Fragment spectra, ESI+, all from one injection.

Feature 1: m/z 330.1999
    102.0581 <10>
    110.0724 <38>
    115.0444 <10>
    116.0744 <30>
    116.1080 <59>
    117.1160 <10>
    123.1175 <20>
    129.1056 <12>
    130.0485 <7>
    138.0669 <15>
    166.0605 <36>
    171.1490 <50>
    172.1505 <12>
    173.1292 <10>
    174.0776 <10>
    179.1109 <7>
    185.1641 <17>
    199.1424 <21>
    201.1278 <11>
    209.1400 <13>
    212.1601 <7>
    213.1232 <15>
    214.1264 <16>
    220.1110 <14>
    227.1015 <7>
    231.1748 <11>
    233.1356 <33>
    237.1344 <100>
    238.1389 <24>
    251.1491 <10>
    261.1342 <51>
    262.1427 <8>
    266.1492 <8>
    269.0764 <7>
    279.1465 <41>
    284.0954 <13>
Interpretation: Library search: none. No confident formula. By mass alone: 123.1175 C9H15+, 116.1080 C6H14NO+. Eluted at 164 s.

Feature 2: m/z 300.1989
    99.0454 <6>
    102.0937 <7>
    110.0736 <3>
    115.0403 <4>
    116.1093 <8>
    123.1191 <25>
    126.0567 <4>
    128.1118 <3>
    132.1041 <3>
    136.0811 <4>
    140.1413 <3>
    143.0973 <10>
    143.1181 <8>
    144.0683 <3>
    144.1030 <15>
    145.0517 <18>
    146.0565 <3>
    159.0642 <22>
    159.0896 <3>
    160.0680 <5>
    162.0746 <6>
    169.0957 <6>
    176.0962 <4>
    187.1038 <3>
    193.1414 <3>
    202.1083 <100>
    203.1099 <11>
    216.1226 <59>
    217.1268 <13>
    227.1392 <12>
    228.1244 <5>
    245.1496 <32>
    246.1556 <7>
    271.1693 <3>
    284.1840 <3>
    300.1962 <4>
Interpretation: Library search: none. No confident formula. By mass alone: 144.1030 C7H14NO2+, 99.0454 C5H7O2+. Eluted at 167 s.

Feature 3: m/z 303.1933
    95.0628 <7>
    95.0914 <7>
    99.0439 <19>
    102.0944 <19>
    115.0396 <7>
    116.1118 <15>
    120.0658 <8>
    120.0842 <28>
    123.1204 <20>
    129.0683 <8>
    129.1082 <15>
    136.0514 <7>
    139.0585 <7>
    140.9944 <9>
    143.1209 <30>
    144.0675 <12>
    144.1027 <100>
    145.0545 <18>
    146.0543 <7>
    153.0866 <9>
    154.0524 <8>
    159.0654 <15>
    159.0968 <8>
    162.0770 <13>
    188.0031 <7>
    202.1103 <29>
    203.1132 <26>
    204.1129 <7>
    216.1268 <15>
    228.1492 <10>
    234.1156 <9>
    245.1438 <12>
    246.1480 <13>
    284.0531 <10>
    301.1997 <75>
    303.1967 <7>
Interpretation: Ion formula probably C14H27N2O5+. This scan alone may not settle the call. Eluted at 169 s.

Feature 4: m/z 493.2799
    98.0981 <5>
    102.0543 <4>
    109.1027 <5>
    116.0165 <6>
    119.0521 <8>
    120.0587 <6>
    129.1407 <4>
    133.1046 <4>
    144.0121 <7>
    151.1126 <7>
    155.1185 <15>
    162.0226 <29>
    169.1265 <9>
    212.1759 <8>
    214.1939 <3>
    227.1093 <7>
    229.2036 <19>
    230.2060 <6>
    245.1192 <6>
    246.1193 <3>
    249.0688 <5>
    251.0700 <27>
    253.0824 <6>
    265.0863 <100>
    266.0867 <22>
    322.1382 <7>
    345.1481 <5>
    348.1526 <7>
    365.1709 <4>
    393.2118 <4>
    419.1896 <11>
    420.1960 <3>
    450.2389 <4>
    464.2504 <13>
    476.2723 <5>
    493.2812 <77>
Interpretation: Likely formula C28H36N4O4 ([M+H]+, ion C28H37N4O4+). This scan alone may not settle the call. Eluted at 171 s.
Candidates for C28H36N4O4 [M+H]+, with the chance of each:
  O=C1C2c3cc(ccc3OC2c2ccc(O)cc2)C2CC(O)=NCCCN1CCCCNCCCN2 22%
  O=C1CC2NCCCNCCCCN(CCCN1)C(=O)C=Cc1ccc(O)c(c1)Oc1ccc2cc1 12%
  O=C1CC2NCCCNCCCCN(CCCN1)C(=O)C1c3c(cccc32)OC1c1ccc(O)cc1 12%
  none of these 54%
Fragment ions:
  109.1027 C8H13+
  151.1126 C10H15O+
  155.1185 C8H15N2O+
  212.1759 C11H22N3O+
  229.2036 C11H25N4O+
  245.1192 C15H17O3+
  265.0863 C17H13O3+
  450.2389 C26H32N3O4+
  493.2812 C28H37N4O4+ (precursor)

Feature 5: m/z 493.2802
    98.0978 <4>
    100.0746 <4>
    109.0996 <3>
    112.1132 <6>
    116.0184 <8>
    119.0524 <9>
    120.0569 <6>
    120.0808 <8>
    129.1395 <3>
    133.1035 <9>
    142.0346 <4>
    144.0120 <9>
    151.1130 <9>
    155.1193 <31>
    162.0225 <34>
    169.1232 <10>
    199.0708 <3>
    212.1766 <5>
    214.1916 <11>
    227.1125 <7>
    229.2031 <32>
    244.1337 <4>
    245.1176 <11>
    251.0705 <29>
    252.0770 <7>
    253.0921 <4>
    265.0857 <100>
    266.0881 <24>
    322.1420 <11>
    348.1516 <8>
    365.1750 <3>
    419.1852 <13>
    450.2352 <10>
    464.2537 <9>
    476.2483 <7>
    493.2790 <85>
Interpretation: Likely formula C28H36N4O4 ([M+H]+, ion C28H37N4O4+). This scan alone may not settle the call. Eluted at 173 s.
Candidates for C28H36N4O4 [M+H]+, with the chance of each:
  O=C1C2c3cc(ccc3OC2c2ccc(O)cc2)C2CC(O)=NCCCN1CCCCNCCCN2 22%
  O=C1CC2NCCCNCCCCN(CCCN1)C(=O)C=Cc1ccc(O)c(c1)Oc1ccc2cc1 12%
  O=C1CC2NCCCNCCCCN(CCCN1)C(=O)C1c3c(cccc32)OC1c1ccc(O)cc1 12%
  none of these 54%
Fragment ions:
  98.0978 C6H12N+
  112.1132 C7H14N+
  120.0569 C6H6N3+
  120.0808 C8H10N+
  151.1130 C10H15O+
  155.1193 C8H15N2O+
  169.1232 C10H17O2+
  212.1766 C11H22N3O+
  214.1916 C11H24N3O+
  229.2031 C11H25N4O+
  244.1337 C15H18NO2+
  245.1176 C15H17O3+
  251.0705 C16H11O3+
  252.0770 C14H10N3O2+
  322.1420 C18H18N4O2+•
  419.1852 C24H25N3O4+•
  464.2537 C27H34N3O4+
  493.2790 C28H37N4O4+ (precursor)

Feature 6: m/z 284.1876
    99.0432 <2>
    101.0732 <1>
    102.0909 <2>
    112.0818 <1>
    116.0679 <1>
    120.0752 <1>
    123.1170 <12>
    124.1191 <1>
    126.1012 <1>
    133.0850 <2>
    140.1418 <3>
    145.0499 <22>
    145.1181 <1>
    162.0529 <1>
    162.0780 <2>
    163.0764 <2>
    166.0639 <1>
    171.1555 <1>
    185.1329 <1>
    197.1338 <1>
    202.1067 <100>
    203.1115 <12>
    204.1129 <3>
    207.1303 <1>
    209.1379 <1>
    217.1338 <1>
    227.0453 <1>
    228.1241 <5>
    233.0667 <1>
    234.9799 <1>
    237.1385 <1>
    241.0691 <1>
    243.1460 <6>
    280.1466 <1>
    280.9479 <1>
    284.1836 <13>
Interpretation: Ion formula probably C15H26NO4+. This scan alone may not settle the call. Eluted at 176 s.
Fragment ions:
  123.1170 C9H15+
  145.0499 C6H9O4+
  202.1067 C9H16NO4+
  228.1241 C11H18NO4+
  284.1836 C15H26NO4+ (precursor)

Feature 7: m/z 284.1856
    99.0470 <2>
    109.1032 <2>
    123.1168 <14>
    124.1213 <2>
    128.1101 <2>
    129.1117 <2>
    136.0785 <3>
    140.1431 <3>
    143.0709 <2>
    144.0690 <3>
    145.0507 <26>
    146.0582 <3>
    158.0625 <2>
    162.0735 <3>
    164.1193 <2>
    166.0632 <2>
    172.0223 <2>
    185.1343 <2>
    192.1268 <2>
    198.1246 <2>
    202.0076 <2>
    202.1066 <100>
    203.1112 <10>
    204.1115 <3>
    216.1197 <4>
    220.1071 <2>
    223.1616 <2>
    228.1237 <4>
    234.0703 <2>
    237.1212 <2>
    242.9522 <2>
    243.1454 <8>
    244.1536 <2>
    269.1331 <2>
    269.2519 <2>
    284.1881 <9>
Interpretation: Ion formula probably C15H26NO4+. This scan alone may not settle the call. Eluted at 177 s.

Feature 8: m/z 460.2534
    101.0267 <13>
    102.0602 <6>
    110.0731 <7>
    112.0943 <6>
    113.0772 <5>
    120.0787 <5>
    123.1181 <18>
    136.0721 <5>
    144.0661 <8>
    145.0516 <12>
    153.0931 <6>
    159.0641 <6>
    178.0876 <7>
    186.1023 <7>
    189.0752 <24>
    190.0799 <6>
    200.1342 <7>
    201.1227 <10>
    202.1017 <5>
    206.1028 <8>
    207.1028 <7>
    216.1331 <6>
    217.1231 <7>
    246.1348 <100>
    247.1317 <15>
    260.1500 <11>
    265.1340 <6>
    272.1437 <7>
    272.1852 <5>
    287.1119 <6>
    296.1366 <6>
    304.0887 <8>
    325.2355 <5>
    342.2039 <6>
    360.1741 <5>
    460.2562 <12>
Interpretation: Likely formula C22H37NO9 ([M+H]+, ion C22H38NO9+). This scan alone may not settle the call. Eluted at 179 s.
Candidates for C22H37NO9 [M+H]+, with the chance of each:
  COC(=O)CCC(=O)OC1CC(C)(C)N(CCOC(=O)CCC(=O)OCCO)C(C)(C)C1 (in silico) 15%
  none of these 85%
Fragment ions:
  123.1181 C9H15+
  144.0661 C6H10NO3+
  145.0516 C9H7NO+•
  178.0876 C10H12NO2+
  189.0752 C8H13O5+
  206.1028 C8H16NO5+
  207.1028 C12H15O3+
  217.1231 C14H17O2+
  246.1348 C11H20NO5+
  260.1500 C12H22NO5+
  272.1852 C14H26NO4+
  287.1119 C13H19O7+
  296.1366 C11H22NO8+
  460.2562 C22H38NO9+ (precursor)

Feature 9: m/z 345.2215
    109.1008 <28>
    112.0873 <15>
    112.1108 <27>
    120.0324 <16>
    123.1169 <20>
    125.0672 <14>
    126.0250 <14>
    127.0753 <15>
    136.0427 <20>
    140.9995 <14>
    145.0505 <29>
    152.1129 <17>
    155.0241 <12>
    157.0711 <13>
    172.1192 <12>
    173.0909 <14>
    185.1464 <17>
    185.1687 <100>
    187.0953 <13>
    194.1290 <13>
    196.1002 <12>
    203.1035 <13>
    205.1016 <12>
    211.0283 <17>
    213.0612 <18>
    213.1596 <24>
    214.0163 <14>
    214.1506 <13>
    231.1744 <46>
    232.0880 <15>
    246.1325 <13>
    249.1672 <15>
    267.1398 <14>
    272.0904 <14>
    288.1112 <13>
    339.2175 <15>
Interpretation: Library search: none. No confident formula. By mass alone: 123.1169 C9H15+. Eluted at 182 s.

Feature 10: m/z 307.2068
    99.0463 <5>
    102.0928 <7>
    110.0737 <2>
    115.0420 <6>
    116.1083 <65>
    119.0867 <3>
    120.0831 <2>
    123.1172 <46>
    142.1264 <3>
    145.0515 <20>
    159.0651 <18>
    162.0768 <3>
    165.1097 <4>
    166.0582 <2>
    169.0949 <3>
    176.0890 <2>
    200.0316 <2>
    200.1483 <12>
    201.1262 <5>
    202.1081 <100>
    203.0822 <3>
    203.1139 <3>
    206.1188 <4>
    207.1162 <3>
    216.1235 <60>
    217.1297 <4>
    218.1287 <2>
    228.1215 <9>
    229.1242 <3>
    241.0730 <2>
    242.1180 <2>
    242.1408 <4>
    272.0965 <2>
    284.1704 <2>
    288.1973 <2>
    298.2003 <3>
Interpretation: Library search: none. No confident formula. By mass alone: 123.1172 C9H15+, 116.1083 C6H14NO+, 102.0928 C5H12NO+. Eluted at 185 s.

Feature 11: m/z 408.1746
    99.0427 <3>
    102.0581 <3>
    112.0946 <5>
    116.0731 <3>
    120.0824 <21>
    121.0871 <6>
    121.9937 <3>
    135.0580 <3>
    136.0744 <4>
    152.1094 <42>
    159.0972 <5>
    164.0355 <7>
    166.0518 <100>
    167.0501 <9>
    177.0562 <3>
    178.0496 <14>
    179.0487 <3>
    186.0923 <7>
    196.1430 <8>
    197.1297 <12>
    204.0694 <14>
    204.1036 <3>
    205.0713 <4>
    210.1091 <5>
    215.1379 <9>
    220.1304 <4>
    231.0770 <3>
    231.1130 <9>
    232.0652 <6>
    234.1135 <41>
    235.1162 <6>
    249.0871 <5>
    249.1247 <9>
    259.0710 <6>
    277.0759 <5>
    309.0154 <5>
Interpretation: Ion formula probably C19H26N3O7+. This scan alone may not settle the call. Eluted at 188 s.

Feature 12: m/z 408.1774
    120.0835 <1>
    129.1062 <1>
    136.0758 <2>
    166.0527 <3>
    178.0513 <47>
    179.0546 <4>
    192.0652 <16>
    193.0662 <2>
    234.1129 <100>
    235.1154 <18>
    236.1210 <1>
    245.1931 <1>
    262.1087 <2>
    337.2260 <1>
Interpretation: Likely formula C19H25N3O7 ([M+H]+, ion C19H26N3O7+). Likely class: Carboxylic acids and derivatives. Eluted at 192 s.
Candidates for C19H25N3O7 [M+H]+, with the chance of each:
  CC(C)CC(C(=O)NC(CCC(N)=O)C(=O)O)N1Cc2c(O)cc(O)cc2C1=O (in silico) 12%
  CCC(C)C(C(=O)NC(CCC(N)=O)C(=O)O)N1Cc2c(O)cc(O)cc2C1=O (in silico) 3%
  none of these 85%
Fragment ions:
  178.0513 C9H8NO3+
  192.0652 C10H10NO3+
  234.1129 C13H16NO3+

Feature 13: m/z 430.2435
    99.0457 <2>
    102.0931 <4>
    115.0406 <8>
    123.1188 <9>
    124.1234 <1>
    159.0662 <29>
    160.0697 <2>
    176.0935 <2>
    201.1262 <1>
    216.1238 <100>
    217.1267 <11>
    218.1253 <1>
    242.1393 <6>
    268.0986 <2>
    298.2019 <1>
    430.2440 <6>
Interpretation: [M+H]+ of C21H35NO8, probably COC(=O)CCC(=O)OCCN1C(C)(C)CC(OC(=O)CCC(=O)OC)CC1(C)C. Likely class: Carboxylic acids and derivatives. Eluted at 196 s.
Candidates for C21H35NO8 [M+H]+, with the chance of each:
  COC(=O)CCC(=O)OCCN1C(C)(C)CC(OC(=O)CCC(=O)OC)CC1(C)C 78%
  none of these 22%
Fragment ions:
  159.0662 C7H11O4+ (*CCOC(=O)CCC(=O)OC)
  216.1238 C10H18NO4+
  242.1393 C12H20NO4+
  430.2440 C21H36NO8+ (precursor)

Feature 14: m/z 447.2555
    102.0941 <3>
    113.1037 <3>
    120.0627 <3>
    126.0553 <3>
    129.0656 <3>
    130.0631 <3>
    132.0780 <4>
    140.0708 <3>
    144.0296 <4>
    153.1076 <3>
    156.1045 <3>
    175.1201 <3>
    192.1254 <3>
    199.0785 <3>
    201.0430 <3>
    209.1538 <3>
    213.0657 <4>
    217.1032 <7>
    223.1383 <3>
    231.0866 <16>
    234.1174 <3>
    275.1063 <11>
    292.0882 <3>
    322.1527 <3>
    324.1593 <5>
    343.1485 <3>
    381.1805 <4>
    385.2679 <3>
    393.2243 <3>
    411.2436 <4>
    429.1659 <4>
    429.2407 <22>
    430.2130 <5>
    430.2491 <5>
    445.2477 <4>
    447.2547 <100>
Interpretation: Ion formula probably C20H40NaO9+. This scan alone may not settle the call. Eluted at 199 s.

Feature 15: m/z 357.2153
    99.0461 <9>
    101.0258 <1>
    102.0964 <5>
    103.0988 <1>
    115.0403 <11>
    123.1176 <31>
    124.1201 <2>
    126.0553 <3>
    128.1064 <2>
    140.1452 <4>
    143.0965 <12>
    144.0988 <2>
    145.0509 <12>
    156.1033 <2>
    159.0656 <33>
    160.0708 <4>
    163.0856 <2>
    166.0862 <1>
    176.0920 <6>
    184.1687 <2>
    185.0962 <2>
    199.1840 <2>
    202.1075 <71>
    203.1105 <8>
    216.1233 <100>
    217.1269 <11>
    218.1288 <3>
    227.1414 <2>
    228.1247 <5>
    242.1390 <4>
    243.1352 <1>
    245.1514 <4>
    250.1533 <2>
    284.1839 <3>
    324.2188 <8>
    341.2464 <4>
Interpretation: Likely magnesium adduct ion: MgC17H34N2O2Cl+. Eluted at 201 s.

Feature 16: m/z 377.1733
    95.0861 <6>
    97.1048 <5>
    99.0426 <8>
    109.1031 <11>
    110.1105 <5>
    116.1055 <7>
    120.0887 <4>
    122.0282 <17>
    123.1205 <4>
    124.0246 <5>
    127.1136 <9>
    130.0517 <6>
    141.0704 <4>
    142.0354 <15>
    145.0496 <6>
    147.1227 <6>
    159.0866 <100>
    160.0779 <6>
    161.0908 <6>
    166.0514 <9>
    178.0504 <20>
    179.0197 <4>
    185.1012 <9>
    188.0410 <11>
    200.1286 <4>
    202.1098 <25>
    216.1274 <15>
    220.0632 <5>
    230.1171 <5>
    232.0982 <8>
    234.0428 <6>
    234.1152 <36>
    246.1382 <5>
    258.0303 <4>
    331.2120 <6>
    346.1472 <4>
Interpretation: Likely formula C16H28N2O6S ([M+H]+, ion C16H29N2O6S+). This scan alone may not settle the call. Eluted at 208 s.
Candidates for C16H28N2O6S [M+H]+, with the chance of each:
  CCCCCC(=O)CCSCC(NC(=O)CCC(N)C(=O)O)C(=O)O (in silico) 17%
  none of these 83%
Fragment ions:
  95.0861 C7H11+
  122.0282 C3H8NO2S+
  124.0246 C2H6NO5+
  142.0354 C2H8NO6+
  145.0496 C6H9O4+
  166.0514 C8H8NO3+
  178.0504 C9H8NO3+
  185.1012 C10H17OS+
  188.0410 C10H8N2S+•
  200.1286 C10H18NO3+
  202.1098 C12H14N2O+•
  216.1274 C13H16N2O+•
  220.0632 C8H14NO4S+
  230.1171 C14H16NO2+
  232.0982 C13H14NO3+
  234.0428 C8H12NO5S+
  234.1152 C10H20NO3S+

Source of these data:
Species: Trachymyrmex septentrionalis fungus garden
Mass spectrometer: maXis
Sample: extract: dichloromethane:methanol 2:1; material: fungus garden; method: C18 reversed phase, ESI positive, maXis Q-TOF
Title: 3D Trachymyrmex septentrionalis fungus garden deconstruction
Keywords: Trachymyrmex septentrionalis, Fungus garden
